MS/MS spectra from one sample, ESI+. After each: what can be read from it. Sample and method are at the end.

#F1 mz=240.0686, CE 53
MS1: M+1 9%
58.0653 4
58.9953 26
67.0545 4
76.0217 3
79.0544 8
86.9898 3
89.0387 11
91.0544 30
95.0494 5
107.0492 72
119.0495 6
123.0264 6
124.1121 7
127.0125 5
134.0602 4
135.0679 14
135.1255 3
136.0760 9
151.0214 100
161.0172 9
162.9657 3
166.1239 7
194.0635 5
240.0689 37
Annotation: Best ion formula, uncertain: C11H14NO3S+. The call may need more than this one scan. (p = 0.76). tR 3.2 min.
Assigned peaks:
240.0689 precursor
194.0635 C10H12NOS+
151.0214 C8H7OS+
136.0760 C8H10NO+
135.0679 C8H9NO+•
134.0602 C8H8NO+
124.1121 C8H14N+
123.0264 C7H7S+
119.0495 C8H7O+
107.0492 C7H7O+
95.0494 C6H7O+
91.0544 C7H7+
89.0387 C7H5+
79.0544 C6H7+
58.9953 C2H3S+
Ranked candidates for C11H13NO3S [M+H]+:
O=C(O)C1CSC(Cc2ccc(O)cc2)N1 (in silico), p=0.12
not listed, p=0.88

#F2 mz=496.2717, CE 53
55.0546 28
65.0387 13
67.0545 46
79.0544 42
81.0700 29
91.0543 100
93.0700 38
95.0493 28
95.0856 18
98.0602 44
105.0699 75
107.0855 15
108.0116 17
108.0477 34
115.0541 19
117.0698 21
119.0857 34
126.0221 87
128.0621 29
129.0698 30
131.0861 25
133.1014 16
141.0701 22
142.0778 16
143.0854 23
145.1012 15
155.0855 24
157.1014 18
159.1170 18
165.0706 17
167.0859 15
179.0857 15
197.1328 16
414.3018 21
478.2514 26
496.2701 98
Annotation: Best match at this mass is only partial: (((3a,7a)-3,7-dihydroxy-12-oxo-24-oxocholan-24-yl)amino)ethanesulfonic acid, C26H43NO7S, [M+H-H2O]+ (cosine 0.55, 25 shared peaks). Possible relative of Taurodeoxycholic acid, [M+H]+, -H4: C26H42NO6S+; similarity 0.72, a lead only. Tentative formulas, best first: C26H42NO6S+ 0.42. By mass alone: 167.0859 C13H11+, 159.1170 C12H15+, 157.1014 C12H13+, 155.0855 C12H11+, 145.1012 C11H13+, 143.0854 C11H11+, 141.0701 C11H9+, 133.1014 C10H13+, 131.0861 C10H11+, 129.0698 C10H9+, 119.0857 C9H11+, 117.0698 C9H9+, 115.0541 C9H7+, 107.0855 C8H11+, 105.0699 C8H9+, 98.0602 C5H8NO+, 95.0856 C7H11+, 95.0493 C6H7O+, 93.0700 C7H9+, 91.0543 C7H7+, 81.0700 C6H9+, 79.0544 C6H7+, 67.0545 C5H7+, 65.0387 C5H5+, 55.0546 C4H7+. Commonly read as 91.0543 (benzyl or tropylium), though other structures fit. The spectrum may be mixed. tR 3.2 min.

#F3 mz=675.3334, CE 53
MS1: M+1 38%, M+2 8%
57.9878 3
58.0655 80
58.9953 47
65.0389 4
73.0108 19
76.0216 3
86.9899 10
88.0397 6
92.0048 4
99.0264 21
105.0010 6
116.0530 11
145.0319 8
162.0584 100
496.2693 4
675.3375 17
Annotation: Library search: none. No formula scored well. By mass alone: 88.0397 C3H6NO2+, 58.0655 C3H8N+. tR 3.0 min.

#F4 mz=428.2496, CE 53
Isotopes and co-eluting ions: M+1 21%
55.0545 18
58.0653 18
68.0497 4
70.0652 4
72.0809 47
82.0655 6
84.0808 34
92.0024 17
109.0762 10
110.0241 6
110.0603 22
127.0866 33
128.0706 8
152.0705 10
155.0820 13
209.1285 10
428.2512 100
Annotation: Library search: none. Tentative formulas, best first: C19H34N5O6+ 0.11. By mass alone: 155.0820 C7H11N2O2+, 152.0705 C8H10NO2+, 128.0706 C6H10NO2+, 127.0866 C6H11N2O+, 110.0603 C6H8NO+, 110.0241 C5H4NO2+, 109.0762 C6H9N2+, 84.0808 C5H10N+, 82.0655 C5H8N+, 72.0809 C4H10N+, 70.0652 C4H8N+, 68.0497 C4H6N+, 58.0653 C3H8N+, 55.0545 C4H7+. Commonly read as 84.0808 (lysine or pipecolate immonium), though other structures fit. tR 3.0 min.

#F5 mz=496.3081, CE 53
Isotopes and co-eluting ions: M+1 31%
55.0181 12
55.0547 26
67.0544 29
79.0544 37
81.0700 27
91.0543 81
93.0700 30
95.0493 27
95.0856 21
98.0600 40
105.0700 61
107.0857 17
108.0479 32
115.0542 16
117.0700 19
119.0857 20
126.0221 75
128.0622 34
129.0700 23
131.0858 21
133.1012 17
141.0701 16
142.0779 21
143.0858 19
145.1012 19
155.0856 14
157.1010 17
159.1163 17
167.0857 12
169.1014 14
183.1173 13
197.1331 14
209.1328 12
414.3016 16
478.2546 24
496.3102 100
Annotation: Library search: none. Tentative formulas, best first: C27H46NO5S+ 0.53. Assuming C27H46NO5S+: peaks explained: 414.3016 C26H40NO3+, 209.1328 C16H17+, 197.1331 C15H17+, 183.1173 C14H15+, 169.1014 C13H13+, 167.0857 C13H11+, 159.1163 C12H15+, 157.1010 C12H13+, 155.0856 C12H11+, 145.1012 C11H13+, 143.0858 C11H11+, 141.0701 C11H9+, 133.1012 C10H13+, 131.0858 C10H11+, 129.0700 C10H9+, 126.0221 C2H8NO3S+, 119.0857 C9H11+, 117.0700 C9H9+, 115.0542 C9H7+, 108.0479 C3H10NOS+, 107.0857 C8H11+, 105.0700 C8H9+, 98.0600 C5H8NO+, 95.0856 C7H11+, 95.0493 C6H7O+, 93.0700 C7H9+, 91.0543 C7H7+, 81.0700 C6H9+, 79.0544 C6H7+, 67.0544 C5H7+, 55.0547 C4H7+, 55.0181 C3H3O+. tR 3.2 min.

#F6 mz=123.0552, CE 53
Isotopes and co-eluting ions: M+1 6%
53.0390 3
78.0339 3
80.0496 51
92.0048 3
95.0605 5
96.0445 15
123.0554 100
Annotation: Likely Nicotinamide, NC(=O)c1cccnc1 or a close isomer (C6H6N2O, [M+H]+). Class: Pyridines and derivatives. (p = 0.77). tR 3.4 min.
Assigned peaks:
123.0554 precursor
96.0445 C5H6NO+
95.0605 C5H7N2+
80.0496 C5H6N+
78.0339 C5H4N+
53.0390 C4H5+
Ranked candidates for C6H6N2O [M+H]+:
Nicotinamide, NC(=O)c1cccnc1, p=0.45
not listed, p=0.55

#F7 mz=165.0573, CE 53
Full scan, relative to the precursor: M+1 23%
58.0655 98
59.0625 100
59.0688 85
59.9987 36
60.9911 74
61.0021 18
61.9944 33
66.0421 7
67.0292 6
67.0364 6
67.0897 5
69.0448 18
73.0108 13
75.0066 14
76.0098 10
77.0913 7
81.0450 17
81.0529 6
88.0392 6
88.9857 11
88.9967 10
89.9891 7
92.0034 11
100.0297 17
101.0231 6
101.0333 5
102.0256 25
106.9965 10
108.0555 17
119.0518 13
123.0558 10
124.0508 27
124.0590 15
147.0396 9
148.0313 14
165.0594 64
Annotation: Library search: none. No formula scored well. Mass differences fit NH3 to 148.0313, CH2O2 to 119.0518. By mass alone: 88.0392 C3H6NO2+. tR 2.9 min.

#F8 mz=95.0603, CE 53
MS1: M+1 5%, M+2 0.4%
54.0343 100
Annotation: Composition C5H7N2+; not identified further. (p = 1.00). tR 3.1 min.
Assigned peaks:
54.0343 C3H4N+

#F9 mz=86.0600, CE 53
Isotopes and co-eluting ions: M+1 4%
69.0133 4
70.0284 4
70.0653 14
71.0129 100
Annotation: Best ion formula, uncertain: C4H8NO+. Much of the strong signal is not assigned to this ion. tR 3.0 min.

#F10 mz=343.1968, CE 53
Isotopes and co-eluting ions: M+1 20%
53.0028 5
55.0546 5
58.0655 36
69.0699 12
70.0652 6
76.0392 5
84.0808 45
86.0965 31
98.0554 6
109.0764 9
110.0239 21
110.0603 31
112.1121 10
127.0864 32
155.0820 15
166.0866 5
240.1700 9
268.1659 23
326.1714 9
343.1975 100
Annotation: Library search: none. Tentative formulas, best first: C15H27N4O5+ 0.85. The first would be C15H26N4O5 as [M+H]+. Assuming C15H27N4O5+: peaks explained: 326.1714 C15H24N3O5+, 268.1659 C13H22N3O3+, 240.1700 C12H22N3O2+, 166.0866 C9H12NO2+, 155.0820 C7H11N2O2+, 127.0864 C6H11N2O+, 112.1121 C7H14N+, 110.0603 C6H8NO+, 110.0239 C5H4NO2+, 109.0764 C6H9N2+, 86.0965 C5H12N+, 84.0808 C5H10N+, 76.0392 C2H6NO2+, 70.0652 C4H8N+, 69.0699 C5H9+, 58.0655 C3H8N+, 55.0546 C4H7+, 53.0028 C3HO+. Mass differences fit NH3 to 326.1714, C2H5NO2 to 268.1659. tR 3.0 min.

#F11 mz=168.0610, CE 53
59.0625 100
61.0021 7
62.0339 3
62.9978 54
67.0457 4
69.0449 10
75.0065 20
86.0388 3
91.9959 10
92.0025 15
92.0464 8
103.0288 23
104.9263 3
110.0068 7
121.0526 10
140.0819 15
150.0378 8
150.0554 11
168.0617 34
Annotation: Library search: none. No formula scored well. By mass alone: 69.0449 C3H5N2+. tR 2.9 min.

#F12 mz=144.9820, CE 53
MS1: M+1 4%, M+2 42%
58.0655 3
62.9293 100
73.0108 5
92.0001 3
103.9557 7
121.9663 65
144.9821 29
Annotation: Likely inorganic or metal-containing ion. (p = 0.80). tR 3.2 min.

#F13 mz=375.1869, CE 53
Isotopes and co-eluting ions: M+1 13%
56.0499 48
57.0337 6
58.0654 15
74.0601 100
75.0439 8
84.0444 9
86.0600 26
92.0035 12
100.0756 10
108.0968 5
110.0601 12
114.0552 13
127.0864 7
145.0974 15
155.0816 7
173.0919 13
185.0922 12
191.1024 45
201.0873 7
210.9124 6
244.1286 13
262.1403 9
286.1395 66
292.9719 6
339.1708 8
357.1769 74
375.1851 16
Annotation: C15H27N4O7+; most likely C15H26N4O7 as [M+H]+. No structure assigned. (p = 0.73). tR 3.2 min.
Assigned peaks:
375.1851 precursor
357.1769 C15H25N4O6+
286.1395 C12H20N3O5+
262.1403 C10H20N3O5+
244.1286 C10H18N3O4+
201.0873 C8H13N2O4+
191.1024 C7H15N2O4+
185.0922 C8H13N2O3+
173.0919 C7H13N2O3+
155.0816 C7H11N2O2+
145.0974 C6H13N2O2+
127.0864 C6H11N2O+
114.0552 C5H8NO2+
110.0601 C6H8NO+
100.0756 C5H10NO+
86.0600 C4H8NO+
84.0444 C4H6NO+
75.0439 C3H7O2+
74.0601 C3H8NO+
58.0654 C3H8N+
57.0337 C3H5O+
56.0499 C3H6N+

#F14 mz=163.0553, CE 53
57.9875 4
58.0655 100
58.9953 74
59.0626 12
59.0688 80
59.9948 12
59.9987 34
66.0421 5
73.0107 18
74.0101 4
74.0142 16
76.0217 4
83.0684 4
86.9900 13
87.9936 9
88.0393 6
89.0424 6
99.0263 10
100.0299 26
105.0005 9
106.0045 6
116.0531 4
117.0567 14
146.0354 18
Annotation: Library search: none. No formula scored well. By mass alone: 88.0393 C3H6NO2+, 58.0655 C3H8N+. The spectrum may be mixed. tR 2.9 min.

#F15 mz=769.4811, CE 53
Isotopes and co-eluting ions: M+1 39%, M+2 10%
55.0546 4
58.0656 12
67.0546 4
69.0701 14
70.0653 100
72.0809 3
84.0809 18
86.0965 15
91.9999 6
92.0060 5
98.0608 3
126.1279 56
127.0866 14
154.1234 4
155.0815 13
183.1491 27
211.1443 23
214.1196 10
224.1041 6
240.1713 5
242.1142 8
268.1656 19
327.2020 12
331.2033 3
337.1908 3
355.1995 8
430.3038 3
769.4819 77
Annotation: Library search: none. No formula scored well. By mass alone: 155.0815 C7H11N2O2+, 127.0866 C6H11N2O+, 126.1279 C8H16N+, 86.0965 C5H12N+, 84.0809 C5H10N+, 70.0653 C4H8N+, 69.0701 C5H9+, 58.0656 C3H8N+. Commonly read as 84.0809 (lysine or pipecolate immonium), 70.0653 (proline immonium), though other structures fit. tR 2.6 min.

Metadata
Organism or sample type: Mus musculus
Mass spectrometer: Thermo Q Exactive Orbitrap
Dose: 3 µg per mouse
Material: duodenum intestinal content
Treatment: intracerebroventricular leptin
Time: 4 h after injection
This injection: chromatography: HILIC; Merck SeQuant ZIC-HILIC (150 x 2.1 mm, 5 µm); sample source: Intestinal content
Title: Rapid modulation of gut microbiota composition by hypothalamic circuits in mice
